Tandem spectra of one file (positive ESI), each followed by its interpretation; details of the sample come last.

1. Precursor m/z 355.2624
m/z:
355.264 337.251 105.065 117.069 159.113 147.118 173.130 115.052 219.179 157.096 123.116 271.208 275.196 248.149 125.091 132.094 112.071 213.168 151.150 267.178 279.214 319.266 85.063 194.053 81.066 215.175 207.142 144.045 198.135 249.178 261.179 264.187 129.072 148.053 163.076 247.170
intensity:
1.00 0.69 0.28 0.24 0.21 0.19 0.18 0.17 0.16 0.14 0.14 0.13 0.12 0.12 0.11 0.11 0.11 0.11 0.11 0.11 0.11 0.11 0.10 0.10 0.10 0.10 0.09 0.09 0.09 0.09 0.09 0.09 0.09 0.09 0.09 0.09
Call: Precursor loses H2O to 337.251. Low-mass fragments fit 123.116 C9H15+, 117.069 C9H9+. No formula scored well. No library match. It comes off at 4.3 min.

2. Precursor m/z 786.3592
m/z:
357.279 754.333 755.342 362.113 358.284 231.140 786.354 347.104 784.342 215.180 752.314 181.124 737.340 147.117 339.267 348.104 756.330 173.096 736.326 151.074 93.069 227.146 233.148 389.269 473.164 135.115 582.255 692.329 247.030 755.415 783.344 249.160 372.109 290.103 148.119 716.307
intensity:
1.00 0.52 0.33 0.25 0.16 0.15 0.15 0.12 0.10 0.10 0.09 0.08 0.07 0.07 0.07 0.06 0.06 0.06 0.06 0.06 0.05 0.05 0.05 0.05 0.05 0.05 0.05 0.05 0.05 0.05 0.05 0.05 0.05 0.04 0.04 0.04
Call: Best ion formula, uncertain: C43H52N3O11+. It comes off at 3.7 min.

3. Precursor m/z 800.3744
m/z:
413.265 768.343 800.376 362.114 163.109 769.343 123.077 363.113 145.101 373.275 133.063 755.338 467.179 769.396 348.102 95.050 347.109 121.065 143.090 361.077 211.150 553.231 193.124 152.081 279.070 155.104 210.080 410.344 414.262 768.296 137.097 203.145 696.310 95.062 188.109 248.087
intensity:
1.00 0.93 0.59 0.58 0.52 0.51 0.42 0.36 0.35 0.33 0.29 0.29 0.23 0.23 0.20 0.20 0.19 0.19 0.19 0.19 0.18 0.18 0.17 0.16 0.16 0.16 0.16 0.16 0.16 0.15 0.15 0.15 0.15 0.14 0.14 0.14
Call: Low-mass fragments fit 152.081 C7H10N3O+. No formula scored well. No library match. It comes off at 4.3 min.

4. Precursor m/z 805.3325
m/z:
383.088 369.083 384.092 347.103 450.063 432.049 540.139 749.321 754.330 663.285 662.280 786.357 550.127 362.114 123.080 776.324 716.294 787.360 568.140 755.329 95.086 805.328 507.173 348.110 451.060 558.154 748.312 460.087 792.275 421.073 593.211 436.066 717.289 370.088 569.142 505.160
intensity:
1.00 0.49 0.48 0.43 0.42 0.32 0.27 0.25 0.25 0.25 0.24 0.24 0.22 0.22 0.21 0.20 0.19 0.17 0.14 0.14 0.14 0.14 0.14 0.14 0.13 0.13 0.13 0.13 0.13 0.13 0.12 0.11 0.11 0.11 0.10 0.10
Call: Low-mass fragments fit 123.080 C8H11O+, 95.086 C7H11+. No formula scored well. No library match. It comes off at 4.0 min.

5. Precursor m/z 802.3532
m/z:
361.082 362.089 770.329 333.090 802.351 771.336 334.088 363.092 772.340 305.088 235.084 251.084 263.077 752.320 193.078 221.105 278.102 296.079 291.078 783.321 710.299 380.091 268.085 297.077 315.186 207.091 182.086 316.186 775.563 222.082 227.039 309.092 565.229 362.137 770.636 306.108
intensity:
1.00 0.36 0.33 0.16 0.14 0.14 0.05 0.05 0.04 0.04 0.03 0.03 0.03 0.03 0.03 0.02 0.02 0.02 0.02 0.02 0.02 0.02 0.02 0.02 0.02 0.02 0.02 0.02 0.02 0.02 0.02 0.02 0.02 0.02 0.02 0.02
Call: Best ion formula, uncertain: C43H52N3O12+. (p = 0.58). It comes off at 4.5 min.
Peaks: 802.351 = C43H52N3O12+ precursor | 362.089 = C20H14N2O5+• | 333.090 = C24H13O2+

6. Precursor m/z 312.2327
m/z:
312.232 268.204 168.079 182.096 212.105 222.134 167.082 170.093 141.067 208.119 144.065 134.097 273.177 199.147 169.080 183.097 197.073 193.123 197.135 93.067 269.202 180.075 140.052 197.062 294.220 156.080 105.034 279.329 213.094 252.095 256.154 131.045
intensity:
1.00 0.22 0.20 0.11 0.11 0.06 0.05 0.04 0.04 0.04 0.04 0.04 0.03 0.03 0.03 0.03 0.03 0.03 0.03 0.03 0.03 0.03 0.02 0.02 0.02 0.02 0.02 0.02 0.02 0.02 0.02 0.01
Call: Best ion formula, uncertain: C21H30NO+. This scan alone may not settle the call. (p = 0.74). It comes off at 3.7 min.
Peaks: 312.232 = C21H30NO+ precursor | 294.220 = C21H28N+ (loss of H2O) | 268.204 = C19H26N+ (loss of C2H4O) | 212.105 = C14H14NO+ | 199.147 = C15H19+ | 182.096 = C13H12N+ | 168.079 = C12H10N+ | 156.080 = C11H10N+

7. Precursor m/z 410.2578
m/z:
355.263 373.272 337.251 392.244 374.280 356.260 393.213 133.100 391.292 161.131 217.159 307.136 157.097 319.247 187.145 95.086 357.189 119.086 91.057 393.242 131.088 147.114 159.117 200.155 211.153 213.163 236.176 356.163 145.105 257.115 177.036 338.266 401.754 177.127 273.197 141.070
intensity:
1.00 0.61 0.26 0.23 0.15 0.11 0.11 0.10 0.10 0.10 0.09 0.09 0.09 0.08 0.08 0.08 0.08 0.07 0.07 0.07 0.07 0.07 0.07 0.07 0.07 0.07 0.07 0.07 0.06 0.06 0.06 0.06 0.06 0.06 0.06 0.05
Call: Precursor loses HCl to 374.280. Low-mass fragments fit 133.100 C10H13+, 119.086 C9H11+. No formula scored well. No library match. It comes off at 3.8 min.

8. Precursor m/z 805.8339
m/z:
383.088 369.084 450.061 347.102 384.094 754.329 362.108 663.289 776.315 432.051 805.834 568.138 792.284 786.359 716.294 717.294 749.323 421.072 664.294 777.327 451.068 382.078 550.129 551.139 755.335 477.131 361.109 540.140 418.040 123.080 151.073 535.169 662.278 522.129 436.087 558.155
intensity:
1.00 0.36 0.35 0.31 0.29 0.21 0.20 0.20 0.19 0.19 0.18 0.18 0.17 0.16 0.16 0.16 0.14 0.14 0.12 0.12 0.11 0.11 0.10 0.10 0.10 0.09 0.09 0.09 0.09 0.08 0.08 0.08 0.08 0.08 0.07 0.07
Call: Low-mass fragments fit 123.080 C8H11O+. No formula scored well. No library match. It comes off at 4.0 min.

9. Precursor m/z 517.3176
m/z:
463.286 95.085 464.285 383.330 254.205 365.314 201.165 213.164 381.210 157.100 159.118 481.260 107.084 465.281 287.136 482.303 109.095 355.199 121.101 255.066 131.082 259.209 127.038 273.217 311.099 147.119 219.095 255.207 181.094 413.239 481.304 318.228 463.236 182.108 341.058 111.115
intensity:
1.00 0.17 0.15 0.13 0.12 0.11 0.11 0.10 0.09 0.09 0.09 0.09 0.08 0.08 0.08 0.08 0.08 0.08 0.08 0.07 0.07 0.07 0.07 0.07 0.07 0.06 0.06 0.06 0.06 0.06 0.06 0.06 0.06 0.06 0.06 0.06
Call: Best ion formula, uncertain: C27H49O7S+. Class: Steroids and steroid derivatives. (p = 0.80). It comes off at 3.7 min.
Peaks: 463.286 = C27H43O4S+ (loss of 3 H2O) | 157.100 = C12H13+ | 147.119 = C8H19S+ | 127.038 = C6H7O3+ | 121.101 = C9H13+ | 95.085 = C7H11+

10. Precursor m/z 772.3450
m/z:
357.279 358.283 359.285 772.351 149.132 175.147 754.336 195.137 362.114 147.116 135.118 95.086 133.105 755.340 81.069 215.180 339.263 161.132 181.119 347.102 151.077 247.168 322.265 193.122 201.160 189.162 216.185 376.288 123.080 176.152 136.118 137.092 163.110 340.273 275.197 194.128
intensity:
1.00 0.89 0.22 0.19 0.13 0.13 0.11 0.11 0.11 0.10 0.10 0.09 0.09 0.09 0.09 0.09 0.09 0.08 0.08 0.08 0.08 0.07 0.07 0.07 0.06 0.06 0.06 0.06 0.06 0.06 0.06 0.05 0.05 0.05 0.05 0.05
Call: Low-mass fragments fit 149.132 C11H17+, 147.116 C11H15+, 123.080 C8H11O+, 81.069 C6H9+. No formula scored well. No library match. It comes off at 3.6 min.

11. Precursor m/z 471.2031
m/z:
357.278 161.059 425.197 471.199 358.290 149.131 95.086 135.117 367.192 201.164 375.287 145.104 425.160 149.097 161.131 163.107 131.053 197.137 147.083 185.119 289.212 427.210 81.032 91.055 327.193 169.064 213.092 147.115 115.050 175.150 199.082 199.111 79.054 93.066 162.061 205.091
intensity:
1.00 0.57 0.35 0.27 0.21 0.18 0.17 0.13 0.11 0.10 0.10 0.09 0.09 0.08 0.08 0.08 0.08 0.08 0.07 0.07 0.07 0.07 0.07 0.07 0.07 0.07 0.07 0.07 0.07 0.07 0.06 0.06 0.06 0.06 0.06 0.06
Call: Precursor loses CH2O2 to 425.197. Low-mass fragments fit 163.107 C6H15N2O3+, 161.131 C12H17+, 135.117 C10H15+, 115.050 C4H7N2O2+, 79.054 C6H7+. No formula scored well. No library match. It comes off at 3.4 min.

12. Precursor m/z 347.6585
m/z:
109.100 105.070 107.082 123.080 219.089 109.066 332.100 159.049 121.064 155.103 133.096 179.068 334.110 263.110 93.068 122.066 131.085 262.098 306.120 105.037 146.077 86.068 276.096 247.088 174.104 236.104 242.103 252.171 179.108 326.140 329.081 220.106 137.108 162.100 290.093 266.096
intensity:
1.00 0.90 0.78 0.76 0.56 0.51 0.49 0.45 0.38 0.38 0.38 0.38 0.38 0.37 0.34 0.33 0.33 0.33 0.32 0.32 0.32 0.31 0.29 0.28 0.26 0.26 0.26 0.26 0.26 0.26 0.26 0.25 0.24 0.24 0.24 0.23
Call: Low-mass fragments fit 131.085 C10H11+, 123.080 C8H11O+, 121.064 C8H9O+. No formula scored well. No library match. It comes off at 4.0 min.

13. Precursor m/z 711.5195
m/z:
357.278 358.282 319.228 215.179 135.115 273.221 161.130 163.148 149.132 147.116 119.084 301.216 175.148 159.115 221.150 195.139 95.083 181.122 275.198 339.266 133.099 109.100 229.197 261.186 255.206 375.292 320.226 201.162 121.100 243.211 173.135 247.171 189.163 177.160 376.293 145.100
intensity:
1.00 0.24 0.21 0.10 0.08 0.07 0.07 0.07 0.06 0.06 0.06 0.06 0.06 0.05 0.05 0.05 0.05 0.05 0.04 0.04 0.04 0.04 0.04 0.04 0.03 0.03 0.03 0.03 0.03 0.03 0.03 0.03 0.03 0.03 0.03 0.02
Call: Low-mass fragments fit 163.148 C12H19+, 147.116 C11H15+. No formula scored well. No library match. It comes off at 4.2 min.

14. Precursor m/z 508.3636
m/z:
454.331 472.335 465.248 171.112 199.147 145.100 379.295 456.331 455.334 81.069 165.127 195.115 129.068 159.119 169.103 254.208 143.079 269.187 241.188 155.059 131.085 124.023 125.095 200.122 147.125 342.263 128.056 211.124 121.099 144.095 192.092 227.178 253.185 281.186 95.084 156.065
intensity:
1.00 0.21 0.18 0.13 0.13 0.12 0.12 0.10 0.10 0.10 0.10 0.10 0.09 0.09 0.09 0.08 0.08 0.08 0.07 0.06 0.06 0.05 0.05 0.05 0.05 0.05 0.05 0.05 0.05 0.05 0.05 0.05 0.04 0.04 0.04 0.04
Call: Best ion formula, uncertain: C29H50NO6+. This scan alone may not settle the call. It comes off at 3.8 min.

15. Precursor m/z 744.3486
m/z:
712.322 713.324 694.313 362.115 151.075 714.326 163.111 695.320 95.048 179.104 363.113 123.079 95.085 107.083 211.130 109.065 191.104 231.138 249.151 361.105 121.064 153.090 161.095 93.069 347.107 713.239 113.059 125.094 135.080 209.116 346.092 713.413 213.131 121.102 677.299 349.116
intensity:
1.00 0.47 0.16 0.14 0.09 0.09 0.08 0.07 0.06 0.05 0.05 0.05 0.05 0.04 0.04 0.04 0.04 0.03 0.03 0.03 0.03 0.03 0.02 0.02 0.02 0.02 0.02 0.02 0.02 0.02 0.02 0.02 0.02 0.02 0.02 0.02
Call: Composition C41H50N3O10+; not identified further. It comes off at 3.5 min.

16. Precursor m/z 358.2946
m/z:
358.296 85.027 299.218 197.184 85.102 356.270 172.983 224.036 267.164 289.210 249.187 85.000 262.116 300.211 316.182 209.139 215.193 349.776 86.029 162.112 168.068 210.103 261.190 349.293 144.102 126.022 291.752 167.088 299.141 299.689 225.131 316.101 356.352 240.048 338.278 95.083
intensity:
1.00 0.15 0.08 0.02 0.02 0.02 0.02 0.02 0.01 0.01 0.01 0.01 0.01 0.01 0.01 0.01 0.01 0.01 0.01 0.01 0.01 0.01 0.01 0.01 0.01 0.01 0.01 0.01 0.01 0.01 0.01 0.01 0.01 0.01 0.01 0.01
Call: Low-mass fragments fit 162.112 C7H16NO3+, 144.102 C7H14NO2+. No formula scored well. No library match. It comes off at 4.1 min.

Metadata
Species: Homo sapiens
Mass spectrometer: maXis
Run details: method: reverse phase C18, ESI positive, maXis II; clinical group: liver cirrhosis; extract: methanol-water (1:1); material: feces
Dataset: twin study
